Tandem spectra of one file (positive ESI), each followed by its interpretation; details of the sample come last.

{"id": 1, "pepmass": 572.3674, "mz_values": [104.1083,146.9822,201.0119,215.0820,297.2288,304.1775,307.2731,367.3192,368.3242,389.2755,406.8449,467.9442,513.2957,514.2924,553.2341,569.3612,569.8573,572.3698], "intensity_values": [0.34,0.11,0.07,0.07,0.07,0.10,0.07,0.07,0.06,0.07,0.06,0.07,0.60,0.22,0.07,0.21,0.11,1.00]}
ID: Ion formula probably C28H56NNaO7P+. Retention 502 s.

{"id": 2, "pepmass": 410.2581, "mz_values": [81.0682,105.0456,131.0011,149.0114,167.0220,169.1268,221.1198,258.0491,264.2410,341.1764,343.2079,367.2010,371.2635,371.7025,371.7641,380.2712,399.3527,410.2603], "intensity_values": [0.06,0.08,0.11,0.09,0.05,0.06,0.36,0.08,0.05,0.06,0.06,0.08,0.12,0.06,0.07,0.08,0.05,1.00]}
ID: No confident formula. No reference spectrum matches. Retention 522 s.

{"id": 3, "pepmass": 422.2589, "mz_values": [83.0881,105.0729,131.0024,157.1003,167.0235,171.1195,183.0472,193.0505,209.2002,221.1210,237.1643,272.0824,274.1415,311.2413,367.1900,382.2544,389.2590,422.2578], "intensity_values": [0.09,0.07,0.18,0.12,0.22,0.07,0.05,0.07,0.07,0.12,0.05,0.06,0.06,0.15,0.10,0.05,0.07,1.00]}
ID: No confident formula. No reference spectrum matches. Retention 523 s.

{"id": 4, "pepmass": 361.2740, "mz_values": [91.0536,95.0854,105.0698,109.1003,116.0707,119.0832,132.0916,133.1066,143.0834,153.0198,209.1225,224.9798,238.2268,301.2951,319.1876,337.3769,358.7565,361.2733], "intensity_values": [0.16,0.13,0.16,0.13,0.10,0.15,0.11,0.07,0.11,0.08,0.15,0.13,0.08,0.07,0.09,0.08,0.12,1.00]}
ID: Ion formula C23H37O3+; adduct and structure open. Retention 529 s.

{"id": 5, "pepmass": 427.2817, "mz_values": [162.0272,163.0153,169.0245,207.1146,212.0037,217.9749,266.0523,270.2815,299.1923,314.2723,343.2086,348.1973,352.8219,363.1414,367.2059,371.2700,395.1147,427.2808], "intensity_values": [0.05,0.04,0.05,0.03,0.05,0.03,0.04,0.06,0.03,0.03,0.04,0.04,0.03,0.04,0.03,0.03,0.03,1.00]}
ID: Ion formula probably C25H40NaO4+. Another ion of the same compound would help confirm this. Retention 540 s.

{"id": 6, "pepmass": 580.3607, "mz_values": [88.0382,104.1054,106.0449,155.0098,173.0219,184.0722,185.0803,304.3080,318.0750,322.3143,395.3511,396.3567,408.3521,475.3066,559.6252,562.3517,578.4202,580.3619], "intensity_values": [0.23,0.22,0.19,0.20,0.14,0.73,0.10,0.09,0.09,0.11,0.90,0.37,0.16,0.23,0.09,0.51,0.57,1.00], "ion": ["","","","C3H8O5P+","C3H10O6P+","C9H12O4+•","C9H13O4+","","","","C25H47O3+","","","C28H43O6+","","C28H53NO8P+","","C28H55NO9P+ (precursor)"]}
ID: Likely the lipid LPS 22:1 (C28H54NO9P, [M+H]+). Confidence 0.85. Retention 554 s.

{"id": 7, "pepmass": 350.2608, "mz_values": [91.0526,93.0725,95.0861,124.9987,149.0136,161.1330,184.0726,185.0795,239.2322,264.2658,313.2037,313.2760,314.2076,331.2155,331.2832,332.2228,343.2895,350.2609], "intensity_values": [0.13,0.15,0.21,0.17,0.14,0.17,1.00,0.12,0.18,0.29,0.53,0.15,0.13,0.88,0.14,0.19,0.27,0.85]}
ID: Small ions: 161.1330 C12H17+. No confident formula. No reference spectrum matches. Retention 557 s.

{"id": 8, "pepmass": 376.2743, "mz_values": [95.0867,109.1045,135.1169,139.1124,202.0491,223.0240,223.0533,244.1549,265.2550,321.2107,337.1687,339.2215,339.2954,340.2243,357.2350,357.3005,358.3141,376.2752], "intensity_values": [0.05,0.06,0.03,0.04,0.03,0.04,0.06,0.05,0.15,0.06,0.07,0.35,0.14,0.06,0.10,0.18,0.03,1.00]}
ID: Small ions: 135.1169 C10H15+. No confident formula. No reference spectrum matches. Retention 574 s.

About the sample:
Organism or sample type: Mus musculus
MS platform: maXis
Material: fetal intestine
Treatment: poly I:C, Streptococcus
Data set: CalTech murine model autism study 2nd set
